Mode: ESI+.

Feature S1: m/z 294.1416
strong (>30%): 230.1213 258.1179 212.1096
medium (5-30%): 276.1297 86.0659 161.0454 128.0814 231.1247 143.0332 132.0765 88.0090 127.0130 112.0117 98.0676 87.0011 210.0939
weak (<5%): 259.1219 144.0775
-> Neutral losses: H2O to 276.1297. Small ions: 128.0814 C5H10N3O+. tR 24 s.

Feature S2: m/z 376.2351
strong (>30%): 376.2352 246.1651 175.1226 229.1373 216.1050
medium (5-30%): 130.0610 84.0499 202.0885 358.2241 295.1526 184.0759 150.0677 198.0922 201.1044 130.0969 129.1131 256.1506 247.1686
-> Neutral losses: H2O to 358.2241. Small ions: 130.0969 C5H12N3O+, 129.1131 C5H13N4+. tR 30 s.

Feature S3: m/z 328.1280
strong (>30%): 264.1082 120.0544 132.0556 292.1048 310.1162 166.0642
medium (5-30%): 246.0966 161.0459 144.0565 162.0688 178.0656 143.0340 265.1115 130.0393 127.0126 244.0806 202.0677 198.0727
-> Neutral losses: H2O to 310.1162. Small ions: 132.0556 C7H6N3+, 130.0393 C7H4N3+. tR 30 s.

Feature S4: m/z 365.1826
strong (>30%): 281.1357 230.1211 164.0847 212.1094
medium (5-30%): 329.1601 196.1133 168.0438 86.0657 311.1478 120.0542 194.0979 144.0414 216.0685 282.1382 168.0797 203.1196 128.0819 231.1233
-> Neutral losses: 2 H2O to 329.1601. tR 30 s.

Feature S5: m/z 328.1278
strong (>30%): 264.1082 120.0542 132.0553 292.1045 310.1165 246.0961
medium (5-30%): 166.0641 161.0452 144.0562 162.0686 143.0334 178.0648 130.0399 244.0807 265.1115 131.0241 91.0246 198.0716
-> Neutral losses: H2O to 310.1165. Small ions: 132.0553 C7H6N3+, 130.0399 C7H4N3+. Ranked ion formulas (unconfirmed): C15H19N3NaO4+ (72% of fragment height). tR 31 s.

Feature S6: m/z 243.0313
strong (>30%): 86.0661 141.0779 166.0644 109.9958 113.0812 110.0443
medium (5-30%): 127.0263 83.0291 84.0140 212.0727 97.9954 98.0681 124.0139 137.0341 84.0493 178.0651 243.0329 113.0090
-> Unassigned. tR 33 s.

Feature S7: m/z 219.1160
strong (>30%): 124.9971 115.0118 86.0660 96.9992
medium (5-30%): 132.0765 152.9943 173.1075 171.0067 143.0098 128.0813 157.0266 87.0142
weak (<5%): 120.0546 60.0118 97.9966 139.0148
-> Unassigned. tR 34 s.

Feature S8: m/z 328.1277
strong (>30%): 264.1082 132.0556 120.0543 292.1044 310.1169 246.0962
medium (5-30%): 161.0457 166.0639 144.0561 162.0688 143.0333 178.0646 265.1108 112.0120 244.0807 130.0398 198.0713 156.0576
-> Neutral losses: H2O to 310.1169. Small ions: 132.0556 C7H6N3+, 130.0398 C7H4N3+. Ranked ion formulas (unconfirmed): C15H19N3NaO4+ (76% of fragment height). tR 35 s.

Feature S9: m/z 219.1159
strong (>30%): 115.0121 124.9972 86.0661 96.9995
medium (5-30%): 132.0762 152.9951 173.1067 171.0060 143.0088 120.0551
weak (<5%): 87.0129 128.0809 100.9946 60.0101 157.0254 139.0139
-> No confident match or formula. tR 36 s.

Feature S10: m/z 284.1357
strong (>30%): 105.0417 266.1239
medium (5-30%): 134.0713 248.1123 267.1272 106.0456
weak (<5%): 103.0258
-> Neutral losses: H2O to 266.1239. Ranked ion formulas (unconfirmed): C10H22NO8+ (47% of fragment height). tR 41 s.

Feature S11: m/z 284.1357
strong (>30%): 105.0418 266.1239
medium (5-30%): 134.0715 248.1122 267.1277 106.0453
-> Neutral losses: H2O to 266.1239. Ranked ion formulas (unconfirmed): C10H22NO8+ (48% of fragment height). tR 42 s.

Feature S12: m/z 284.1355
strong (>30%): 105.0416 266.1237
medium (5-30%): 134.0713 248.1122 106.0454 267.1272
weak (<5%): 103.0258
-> Neutral losses: H2O to 266.1237. Ranked ion formulas (unconfirmed): C10H22NO8+ (51% of fragment height). tR 43 s.

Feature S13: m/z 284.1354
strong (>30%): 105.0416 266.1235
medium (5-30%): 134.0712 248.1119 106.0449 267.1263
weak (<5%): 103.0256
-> Neutral losses: H2O to 266.1235. Ranked ion formulas (unconfirmed): C10H22NO8+ (49% of fragment height); C11H18N5O4+ (54% of fragment height). Top candidate: [M+H]+ of C10H21NO8. Under C10H22NO8+: peaks explained: 266.1235 C10H20NO7+, 248.1119 C10H18NO6+. tR 45 s.

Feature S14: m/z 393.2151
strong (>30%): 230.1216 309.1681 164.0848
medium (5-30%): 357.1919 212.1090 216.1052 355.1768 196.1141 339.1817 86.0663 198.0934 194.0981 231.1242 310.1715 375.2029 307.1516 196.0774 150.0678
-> Neutral losses: 2 H2O to 357.1919, 3 H2O to 339.1817. tR 54 s.

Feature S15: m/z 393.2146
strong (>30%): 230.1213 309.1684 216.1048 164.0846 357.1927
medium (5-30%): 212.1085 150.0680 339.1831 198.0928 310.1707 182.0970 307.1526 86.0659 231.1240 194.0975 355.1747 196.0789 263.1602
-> Neutral losses: 2 H2O to 357.1927, 3 H2O to 339.1831. tR 57 s.

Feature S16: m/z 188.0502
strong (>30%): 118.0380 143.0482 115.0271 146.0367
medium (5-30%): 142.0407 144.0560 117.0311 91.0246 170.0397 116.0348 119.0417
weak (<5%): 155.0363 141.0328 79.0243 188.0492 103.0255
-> Neutral losses: H2O to 170.0397. tR 57 s.

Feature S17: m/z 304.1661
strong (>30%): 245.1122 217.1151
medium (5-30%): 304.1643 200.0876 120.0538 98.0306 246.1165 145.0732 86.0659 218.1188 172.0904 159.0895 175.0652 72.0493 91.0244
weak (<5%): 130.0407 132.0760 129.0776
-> Probably not a sample metabolite as such: magnesium adduct ion, MgC14H29O3Cl+. Estimated probability 0.91. tR 58 s.

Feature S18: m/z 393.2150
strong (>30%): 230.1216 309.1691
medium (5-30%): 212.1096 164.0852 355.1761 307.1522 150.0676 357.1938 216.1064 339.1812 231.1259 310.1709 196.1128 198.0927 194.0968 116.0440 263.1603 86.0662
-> Neutral losses: 2 H2O to 357.1938, 3 H2O to 339.1812. tR 65 s.

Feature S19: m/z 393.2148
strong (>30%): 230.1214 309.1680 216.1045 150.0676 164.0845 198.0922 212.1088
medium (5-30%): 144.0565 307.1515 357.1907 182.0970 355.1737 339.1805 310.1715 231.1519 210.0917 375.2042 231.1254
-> Neutral losses: H2O to 375.2042. tR 72 s.

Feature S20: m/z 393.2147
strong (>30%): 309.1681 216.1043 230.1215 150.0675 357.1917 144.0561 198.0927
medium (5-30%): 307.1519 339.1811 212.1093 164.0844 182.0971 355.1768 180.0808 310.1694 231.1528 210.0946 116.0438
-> Neutral losses: 2 H2O to 357.1917, 3 H2O to 339.1811. tR 73 s.

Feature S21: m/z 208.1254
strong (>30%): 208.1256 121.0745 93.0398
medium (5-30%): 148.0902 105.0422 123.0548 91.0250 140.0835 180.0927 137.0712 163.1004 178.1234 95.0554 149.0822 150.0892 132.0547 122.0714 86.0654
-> Neutral losses: C2H4 to 180.0927. tR 76 s.

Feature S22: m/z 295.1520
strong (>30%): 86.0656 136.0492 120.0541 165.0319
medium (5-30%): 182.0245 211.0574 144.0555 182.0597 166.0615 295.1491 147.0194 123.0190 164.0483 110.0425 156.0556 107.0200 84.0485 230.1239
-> Small ions: 156.0556 C9H6N3+, 144.0555 C8H6N3+. tR 76 s.

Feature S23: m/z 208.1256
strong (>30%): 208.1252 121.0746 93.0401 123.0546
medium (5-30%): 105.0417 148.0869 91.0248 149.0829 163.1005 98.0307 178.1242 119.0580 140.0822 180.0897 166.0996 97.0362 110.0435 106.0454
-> Unknown. tR 77 s.

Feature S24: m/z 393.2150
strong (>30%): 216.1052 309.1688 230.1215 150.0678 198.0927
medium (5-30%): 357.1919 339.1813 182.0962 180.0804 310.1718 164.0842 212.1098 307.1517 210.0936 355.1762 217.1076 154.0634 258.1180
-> Neutral losses: 2 H2O to 357.1919, 3 H2O to 339.1813. tR 79 s.

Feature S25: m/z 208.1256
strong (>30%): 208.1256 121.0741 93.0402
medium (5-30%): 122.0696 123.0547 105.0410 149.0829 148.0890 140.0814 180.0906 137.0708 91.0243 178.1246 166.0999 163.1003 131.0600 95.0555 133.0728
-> Unknown. tR 81 s.

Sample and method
Organism listed for the study: Several mushrooms species
Mass spectrometer: impact HD
Extract: methanol
Setting: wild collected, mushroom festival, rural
Material: mushroom fruiting body tissue
Study: Mount Pisgah Mushrooms 2019 Samples
Keywords: Mushrooms, Mount Pisgah
Repository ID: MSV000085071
